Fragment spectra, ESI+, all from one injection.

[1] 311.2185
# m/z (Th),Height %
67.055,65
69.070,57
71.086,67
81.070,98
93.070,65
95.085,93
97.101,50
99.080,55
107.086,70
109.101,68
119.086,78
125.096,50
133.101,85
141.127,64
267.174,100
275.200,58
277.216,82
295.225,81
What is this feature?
Best ion formula, uncertain: C18H31O4+. A better scan would help confirm this. Confidence 0.86. It comes off at 4.2 min.
Fragment ions: 67.055 = C5H7+; 69.070 = C5H9+; 71.086 = C5H11+; 81.070 = C6H9+; 93.070 = C7H9+; 95.085 = C7H11+; 97.101 = C7H13+; 99.080 = C6H11O+; 107.086 = C8H11+; 109.101 = C8H13+; 119.086 = C9H11+; 125.096 = C8H13O+; 133.101 = C10H13+; 141.127 = C9H17O+; 275.200 = C18H27O2+

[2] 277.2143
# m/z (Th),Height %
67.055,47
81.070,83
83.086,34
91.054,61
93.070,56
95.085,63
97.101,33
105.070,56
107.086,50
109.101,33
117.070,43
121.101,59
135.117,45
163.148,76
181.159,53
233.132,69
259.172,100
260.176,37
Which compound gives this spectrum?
By mass alone: 163.148 C12H19+, 135.117 C10H15+, 121.101 C9H13+, 117.070 C9H9+, 109.101 C8H13+, 107.086 C8H11+, 105.070 C8H9+, 97.101 C7H13+, 95.085 C7H11+, 93.070 C7H9+, 91.054 C7H7+, 83.086 C6H11+, 81.070 C6H9+, 67.055 C5H7+. No formula scored well. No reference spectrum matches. It comes off at 4.2 min.

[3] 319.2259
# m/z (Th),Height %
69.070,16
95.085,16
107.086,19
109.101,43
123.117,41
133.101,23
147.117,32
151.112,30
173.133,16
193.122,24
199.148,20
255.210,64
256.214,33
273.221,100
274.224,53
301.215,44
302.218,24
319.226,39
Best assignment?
Ion C20H31O3+, likely [M+H]+ of C20H30O3; structure open. Confidence 0.78. It comes off at 4.5 min.
Fragment ions: 69.070 = C5H9+; 95.085 = C7H11+; 107.086 = C8H11+; 109.101 = C8H13+; 123.117 = C9H15+; 133.101 = C10H13+; 147.117 = C11H15+; 151.112 = C10H15O+; 173.133 = C13H17+; 193.122 = C12H17O2+; 199.148 = C15H19+; 255.210 = C19H27+; 273.221 = C19H29O+; 301.215 = C20H29O2+; 319.226 = precursor
Chance of each structure for C20H30O3 [M+H]+: Steviol, C=C1CC23CCC4C(C)(C(=O)O)CCCC4(C)C2CCC1(O)C3: 0.17; 12-Hydroxyabietic acid, CC(C)C1=CC2=CCC3C(C)(C(=O)O)CCCC3(C)C2CC1O: 0.04; C=CC1(C)C=C2CCC3C(C)(C(=O)O)CCCC3(C)C2CC1O: 0.04; not listed: 0.75

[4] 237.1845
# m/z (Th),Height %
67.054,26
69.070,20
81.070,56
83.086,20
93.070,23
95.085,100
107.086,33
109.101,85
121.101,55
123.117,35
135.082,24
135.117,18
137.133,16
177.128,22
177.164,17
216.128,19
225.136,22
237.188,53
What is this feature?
Losses from the precursor: C2H4O2 to 177.164. Tentative formulas, best first: C15H25O2+ 0.90. Under C15H25O2+: fragments: 177.164 C13H21+, 177.128 C12H17O+, 137.133 C10H17+, 135.117 C10H15+, 123.117 C9H15+, 121.101 C9H13+, 109.101 C8H13+, 107.086 C8H11+, 95.085 C7H11+, 93.070 C7H9+, 83.086 C6H11+, 81.070 C6H9+, 69.070 C5H9+, 67.054 C5H7+. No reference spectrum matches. It comes off at 4.5 min.

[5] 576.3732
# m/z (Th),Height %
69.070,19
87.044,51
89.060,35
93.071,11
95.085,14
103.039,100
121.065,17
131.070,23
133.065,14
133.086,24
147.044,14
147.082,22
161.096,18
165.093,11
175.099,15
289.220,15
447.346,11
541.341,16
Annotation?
Ion C29H54NO10+, likely [M+NH4]+ of C29H50O10; structure open. Confidence 0.89. It comes off at 4.6 min.
Fragment ions: 69.070 = C5H9+; 87.044 = C4H7O2+; 89.060 = C4H9O2+; 93.071 = C7H9+; 95.085 = C7H11+; 103.039 = C4H7O3+; 121.065 = C8H9O+; 131.070 = C6H11O3+; 133.065 = C9H9O+; 133.086 = C6H13O3+; 147.044 = C9H7O2+; 161.096 = C11H13O+; 447.346 = C28H47O4+; 541.341 = C29H49O9+

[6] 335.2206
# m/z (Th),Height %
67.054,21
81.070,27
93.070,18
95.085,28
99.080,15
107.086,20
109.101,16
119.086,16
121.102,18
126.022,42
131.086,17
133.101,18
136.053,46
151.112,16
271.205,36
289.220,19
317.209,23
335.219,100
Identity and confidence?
Ion C20H31O4+, likely [M+H]+ of C20H30O4; structure open. A better scan would help confirm this. Confidence 0.88. It comes off at 4.7 min.
Fragment ions: 67.054 = C5H7+; 81.070 = C6H9+; 93.070 = C7H9+; 95.085 = C7H11+; 99.080 = C6H11O+; 107.086 = C8H11+; 109.101 = C8H13+; 119.086 = C9H11+; 121.102 = C9H13+; 131.086 = C10H11+; 133.101 = C10H13+; 151.112 = C10H15O+; 271.205 = C19H27O+; 317.209 = C20H29O3+; 335.219 = precursor
Chance of each structure for C20H30O4 [M+H]+: C=CC1(C)CC(O)C2(CCC3C(C)(C(=O)O)CCCC3(C)C2=O)C1: 0.21; CC1(C(=O)O)CCCC2(C)C3CCC4CC3(CCC12)CC4C(=O)O: 0.09; Agathic acid, C=C1CCC2C(C)(C(=O)O)CCCC2(C)C1CCC(C)=CC(=O)O: 0.05; CC12CCC3C4(C)CCCC(C)(C(=O)O)C4CCC3(C1)C(O)C2=O: 0.04; CC1C(=O)C23CCC4C(C)(C(=O)O)CCCC4(C)C2(O)CCC1C3: 0.03; not listed: 0.58

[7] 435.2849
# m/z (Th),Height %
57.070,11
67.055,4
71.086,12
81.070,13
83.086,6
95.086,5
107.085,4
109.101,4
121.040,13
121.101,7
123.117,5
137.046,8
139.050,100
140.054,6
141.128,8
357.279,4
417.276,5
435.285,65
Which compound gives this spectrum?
Ion C24H39N2O5+, likely [M+H]+ of C24H38N2O5; structure open. A better scan would help confirm this. Confidence 0.83. It comes off at 4.5 min.
Fragment ions: 57.070 = C4H9+; 67.055 = C5H7+; 71.086 = C5H11+; 81.070 = C6H9+; 83.086 = C6H11+; 95.086 = C7H11+; 109.101 = C8H13+; 121.040 = C6H5N2O+; 121.101 = C9H13+; 123.117 = C9H15+; 139.050 = C6H7N2O2+; 141.128 = C9H17O+; 417.276 = C24H37N2O4+; 435.285 = precursor

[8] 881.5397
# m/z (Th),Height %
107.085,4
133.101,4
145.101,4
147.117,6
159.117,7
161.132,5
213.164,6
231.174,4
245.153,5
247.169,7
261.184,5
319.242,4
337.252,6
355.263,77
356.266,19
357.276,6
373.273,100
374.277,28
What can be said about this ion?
Best ion formula, uncertain: C49H78NaO12+. This ion alone may not settle the call. Confidence 0.67. It comes off at 4.4 min.
Fragment ions: 107.085 = C8H11+; 145.101 = C11H13+; 147.117 = C11H15+; 159.117 = C12H15+; 161.132 = C12H17+; 213.164 = C16H21+

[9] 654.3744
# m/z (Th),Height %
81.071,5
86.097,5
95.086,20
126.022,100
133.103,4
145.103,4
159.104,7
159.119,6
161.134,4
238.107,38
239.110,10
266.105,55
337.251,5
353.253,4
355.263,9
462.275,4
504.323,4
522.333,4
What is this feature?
By mass alone: 95.086 C7H11+, 86.097 C5H12N+. No formula scored well. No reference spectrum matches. It comes off at 4.3 min.

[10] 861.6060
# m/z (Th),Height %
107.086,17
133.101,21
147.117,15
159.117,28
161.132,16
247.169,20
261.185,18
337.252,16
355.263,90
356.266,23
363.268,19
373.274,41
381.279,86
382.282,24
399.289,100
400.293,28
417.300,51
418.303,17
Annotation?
By mass alone: 161.132 C12H17+, 159.117 C12H15+, 147.117 C11H15+, 133.101 C10H13+, 107.086 C8H11+. No formula scored well. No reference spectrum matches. It comes off at 4.0 min.

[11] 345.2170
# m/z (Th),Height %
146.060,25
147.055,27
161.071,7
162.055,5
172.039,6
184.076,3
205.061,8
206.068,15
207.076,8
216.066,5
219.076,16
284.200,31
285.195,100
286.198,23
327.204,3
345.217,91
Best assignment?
Ion C20H29N2O3+, likely [M+H]+ of C20H28N2O3; structure open. Confidence 0.86. It comes off at 4.5 min.
Fragment ions: 146.060 = C9H8NO+; 147.055 = C8H7N2O+; 161.071 = C9H9N2O+; 162.055 = C9H8NO2+; 172.039 = C10H6NO2+; 205.061 = C10H9N2O3+; 207.076 = C10H11N2O3+; 216.066 = C12H10NO3+; 219.076 = C11H11N2O3+; 284.200 = C19H26NO+; 285.195 = C18H25N2O+; 345.217 = precursor

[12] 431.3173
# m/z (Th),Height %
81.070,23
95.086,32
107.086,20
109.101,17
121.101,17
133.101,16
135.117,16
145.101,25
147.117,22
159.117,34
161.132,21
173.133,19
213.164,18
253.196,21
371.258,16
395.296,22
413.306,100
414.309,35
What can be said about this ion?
[M+H-2H2O]+ of C27H46O6; probably CC(CCCC(CO)C(=O)O)C1CCC2C3C(O)CC4CC(O)CCC4(C)C3CC(O)C12C or a near isomer. Confidence 0.89. It comes off at 4.1 min.
Fragment ions: 81.070 = C6H9+; 95.086 = C7H11+; 107.086 = C8H11+; 109.101 = C8H13+; 121.101 = C9H13+; 133.101 = C10H13+; 135.117 = C10H15+; 145.101 = C11H13+; 147.117 = C11H15+; 159.117 = C12H15+; 161.132 = C12H17+; 173.133 = C13H17+; 213.164 = C16H21+; 253.196 = C19H25+; 371.258 = C24H35O3+; 395.296 = C27H39O2+; 413.306 = C27H41O3+
Chance of each structure for C27H46O6 [M+H-2H2O]+: CC(CCCC(CO)C(=O)O)C1CCC2C3C(O)CC4CC(O)CCC4(C)C3CC(O)C12C: 0.32; CC(CCC(O)C(C)C(=O)O)C1CCC2C3C(O)CC4CC(O)CCC4(C)C3CC(O)C12C: 0.07; CC(CC(O)CC(C)C1CCC2C3C(O)CC4CC(O)CCC4(C)C3CC(O)C12C)C(=O)O: 0.04; not listed: 0.57

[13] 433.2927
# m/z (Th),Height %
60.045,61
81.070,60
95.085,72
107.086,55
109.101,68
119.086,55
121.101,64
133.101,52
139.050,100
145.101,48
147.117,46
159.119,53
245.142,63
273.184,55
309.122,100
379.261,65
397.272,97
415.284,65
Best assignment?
Composition C26H41O5+; not identified further. This ion alone may not settle the call. Confidence 0.92. It comes off at 4.3 min.
Fragment ions: 81.070 = C6H9+; 95.085 = C7H11+; 107.086 = C8H11+; 109.101 = C8H13+; 119.086 = C9H11+; 121.101 = C9H13+; 133.101 = C10H13+; 145.101 = C11H13+; 147.117 = C11H15+; 273.184 = C18H25O2+; 379.261 = C26H35O2+; 397.272 = C26H37O3+; 415.284 = C26H39O4+

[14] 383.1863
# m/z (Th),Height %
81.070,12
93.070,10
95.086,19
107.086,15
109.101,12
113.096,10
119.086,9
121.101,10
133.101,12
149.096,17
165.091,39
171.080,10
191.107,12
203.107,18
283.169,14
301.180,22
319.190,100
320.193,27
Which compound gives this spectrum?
By mass alone: 133.101 C10H13+, 121.101 C9H13+, 119.086 C9H11+, 109.101 C8H13+, 107.086 C8H11+, 95.086 C7H11+, 93.070 C7H9+, 81.070 C6H9+. Tentative formulas, best first: C23H27O5+ 0.44. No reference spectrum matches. It comes off at 4.2 min.

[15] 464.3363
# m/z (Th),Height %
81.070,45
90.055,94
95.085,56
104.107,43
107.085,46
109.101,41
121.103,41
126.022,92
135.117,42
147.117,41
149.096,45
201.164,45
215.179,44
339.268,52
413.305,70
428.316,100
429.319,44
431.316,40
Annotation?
Losses from the precursor: 2 H2O to 428.316. By mass alone: 147.117 C11H15+, 135.117 C10H15+, 109.101 C8H13+, 107.085 C8H11+, 104.107 C5H14NO+, 95.085 C7H11+, 90.055 C3H8NO2+, 81.070 C6H9+. No formula scored well. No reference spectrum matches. It comes off at 4.7 min.

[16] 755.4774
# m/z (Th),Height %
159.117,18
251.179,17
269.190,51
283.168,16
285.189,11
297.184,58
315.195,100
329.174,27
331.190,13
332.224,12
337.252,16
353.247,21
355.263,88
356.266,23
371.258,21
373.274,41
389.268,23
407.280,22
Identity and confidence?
By mass alone: 159.117 C12H15+. No formula scored well. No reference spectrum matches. It comes off at 4.1 min.

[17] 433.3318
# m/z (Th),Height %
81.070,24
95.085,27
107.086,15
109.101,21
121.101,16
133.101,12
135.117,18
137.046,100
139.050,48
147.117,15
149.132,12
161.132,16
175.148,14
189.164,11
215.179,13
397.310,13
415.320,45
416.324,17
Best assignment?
Best ion formula, uncertain: C27H45O4+. Confidence 0.74. It comes off at 4.5 min.
Fragment ions: 81.070 = C6H9+; 95.085 = C7H11+; 107.086 = C8H11+; 109.101 = C8H13+; 121.101 = C9H13+; 133.101 = C10H13+; 135.117 = C10H15+; 147.117 = C11H15+; 149.132 = C11H17+; 161.132 = C12H17+; 175.148 = C13H19+; 189.164 = C14H21+; 215.179 = C16H23+; 397.310 = C27H41O2+; 415.320 = C27H43O3+

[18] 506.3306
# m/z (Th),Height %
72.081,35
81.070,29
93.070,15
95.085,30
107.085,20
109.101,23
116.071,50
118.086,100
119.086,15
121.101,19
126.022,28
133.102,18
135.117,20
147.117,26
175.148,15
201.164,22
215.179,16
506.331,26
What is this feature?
Ion C29H48NO4S+, likely [M+H-2H2O]+ of C29H51NO6S; structure open. Likely class: Steroids and steroid derivatives. Confidence 0.84. It comes off at 4.8 min.
Fragment ions: 72.081 = C4H10N+; 81.070 = C6H9+; 93.070 = C7H9+; 95.085 = C7H11+; 107.085 = C8H11+; 109.101 = C8H13+; 116.071 = C5H10NO2+; 118.086 = C5H12NO2+; 119.086 = C9H11+; 121.101 = C9H13+; 126.022 = C2H8NO3S+; 133.102 = C10H13+; 135.117 = C10H15+; 147.117 = C11H15+; 175.148 = C13H19+; 201.164 = C15H21+; 215.179 = C16H23+; 506.331 = precursor
Chance of each structure for C29H51NO6S [M+H-2H2O]+: 3alpha,7alpha-dihydroxy-5beta-cholestan-26-oyl taurine, CC(CCCC(C)C1CCC2C3C(O)CC4CC(O)CCC4(C)C3CCC12C)C(=O)NCCS(=O)(=O)O: 0.39; not listed: 0.61

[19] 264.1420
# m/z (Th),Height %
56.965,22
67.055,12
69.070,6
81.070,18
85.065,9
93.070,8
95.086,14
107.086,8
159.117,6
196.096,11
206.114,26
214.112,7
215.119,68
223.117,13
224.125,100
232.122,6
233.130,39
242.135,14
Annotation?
By mass alone: 159.117 C12H15+, 107.086 C8H11+, 95.086 C7H11+, 93.070 C7H9+, 81.070 C6H9+, 69.070 C5H9+, 67.055 C5H7+. No formula scored well. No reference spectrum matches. It comes off at 4.1 min.

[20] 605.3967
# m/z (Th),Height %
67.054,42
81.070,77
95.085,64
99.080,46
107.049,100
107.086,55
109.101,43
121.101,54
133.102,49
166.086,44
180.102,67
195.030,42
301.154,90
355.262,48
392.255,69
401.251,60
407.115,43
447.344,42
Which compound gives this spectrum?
By mass alone: 133.102 C10H13+, 121.101 C9H13+, 109.101 C8H13+, 107.086 C8H11+, 95.085 C7H11+, 81.070 C6H9+, 67.054 C5H7+. No formula scored well. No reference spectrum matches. It comes off at 4.8 min.

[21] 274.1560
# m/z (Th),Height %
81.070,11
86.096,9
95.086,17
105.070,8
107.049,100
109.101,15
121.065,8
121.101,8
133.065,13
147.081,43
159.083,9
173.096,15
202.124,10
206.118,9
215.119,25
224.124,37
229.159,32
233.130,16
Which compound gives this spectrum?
By mass alone: 121.101 C9H13+, 109.101 C8H13+, 105.070 C8H9+, 95.086 C7H11+, 86.096 C5H12N+, 81.070 C6H9+. No formula scored well. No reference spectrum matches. It comes off at 4.1 min.

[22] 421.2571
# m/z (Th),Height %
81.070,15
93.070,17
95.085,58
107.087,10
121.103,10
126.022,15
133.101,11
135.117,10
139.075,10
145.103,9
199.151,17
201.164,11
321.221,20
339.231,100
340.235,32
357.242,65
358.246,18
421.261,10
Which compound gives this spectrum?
Ion C24H37O6+, likely [M+H]+ of C24H36O6; structure open. Confidence 0.87. It comes off at 4.5 min.
Fragment ions: 81.070 = C6H9+; 93.070 = C7H9+; 95.085 = C7H11+; 107.087 = C8H11+; 133.101 = C10H13+; 135.117 = C10H15+; 139.075 = C8H11O2+; 201.164 = C15H21+; 321.221 = C23H29O+; 339.231 = C23H31O2+; 357.242 = C23H33O3+; 421.261 = precursor

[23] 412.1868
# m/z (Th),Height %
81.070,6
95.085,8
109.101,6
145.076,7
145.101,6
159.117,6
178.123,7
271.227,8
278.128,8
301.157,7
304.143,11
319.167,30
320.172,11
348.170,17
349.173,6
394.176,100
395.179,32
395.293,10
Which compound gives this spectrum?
Ion C22H26N3O5+, likely [M+H]+ of C22H25N3O5; structure open. Confidence 0.72. It comes off at 4.7 min.
Fragment ions: 81.070 = C6H9+; 95.085 = C7H11+; 109.101 = C8H13+; 145.076 = C9H9N2+; 145.101 = C11H13+; 159.117 = C12H15+; 178.123 = C11H16NO+; 278.128 = C17H16N3O+; 304.143 = C19H18N3O+; 348.170 = C21H22N3O2+; 394.176 = C22H24N3O4+

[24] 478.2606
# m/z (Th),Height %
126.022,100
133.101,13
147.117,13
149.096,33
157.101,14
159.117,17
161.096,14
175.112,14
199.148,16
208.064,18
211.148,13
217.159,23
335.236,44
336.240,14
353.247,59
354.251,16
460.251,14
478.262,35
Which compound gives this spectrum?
Composition C26H40NO5S+; not identified further. Confidence 0.99. It comes off at 4.2 min.
Fragment ions: 126.022 = C2H8NO3S+; 133.101 = C10H13+; 147.117 = C11H15+; 149.096 = C10H13O+; 157.101 = C12H13+; 159.117 = C12H15+; 161.096 = C11H13O+; 175.112 = C12H15O+; 199.148 = C15H19+; 208.064 = C7H14NO4S+; 211.148 = C16H19+; 217.159 = C15H21O+; 335.236 = C24H31O+; 353.247 = C24H33O2+; 460.251 = C26H38NO4S+; 478.262 = precursor
Chance of each structure: CC(CCC(=O)NCCS(=O)(=O)O)C1CCC2C3C=CC4CC(=O)CCC4(C)C3CC(O)C12C as [M+H-H2O]+ (in silico): 0.07; CC(CCC(=O)NCCS(=O)(=O)O)C1CCC2=C3CCC4CC(=O)CCC4(C)C3C=CC21C as [M+H]+ (in silico): 0.04; not listed: 0.89

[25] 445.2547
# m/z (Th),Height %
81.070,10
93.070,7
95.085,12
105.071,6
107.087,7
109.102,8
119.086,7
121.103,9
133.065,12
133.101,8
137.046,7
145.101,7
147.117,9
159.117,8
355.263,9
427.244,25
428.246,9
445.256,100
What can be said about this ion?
Ion C24H38NaO6+, likely [M+Na]+ of C24H38O6; structure open. This ion alone may not settle the call. Confidence 0.89. It comes off at 4.3 min.
Fragment ions: 81.070 = C6H9+; 93.070 = C7H9+; 95.085 = C7H11+; 105.071 = C8H9+; 107.087 = C8H11+; 109.102 = C8H13+; 119.086 = C9H11+; 133.065 = C9H9O+; 133.101 = C10H13+; 145.101 = C11H13+; 147.117 = C11H15+; 159.117 = C12H15+; 427.244 = C24H36NaO5+; 445.256 = precursor

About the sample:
Organism or sample type: Mus musculus
Acquired on: Q-Exactive
Study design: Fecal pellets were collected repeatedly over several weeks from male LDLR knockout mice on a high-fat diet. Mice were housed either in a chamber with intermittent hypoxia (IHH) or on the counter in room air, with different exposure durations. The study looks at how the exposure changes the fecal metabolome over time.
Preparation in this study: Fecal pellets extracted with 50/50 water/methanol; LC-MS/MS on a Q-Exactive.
This injection: time: collection 13; medium: high-fat diet; genotype: LDLR knockout; setting: In chamber; dose: 8 weeks; latitude and longitude as deposited: 32.84 N, 117.26 W; cage: 2; material: feces; extract: 50/50 water/methanol; treatment: intermittent hypoxia (IHH)
Dataset: Mouse Fecal Metabolites
Keywords: Mouse, Fecal, Feces
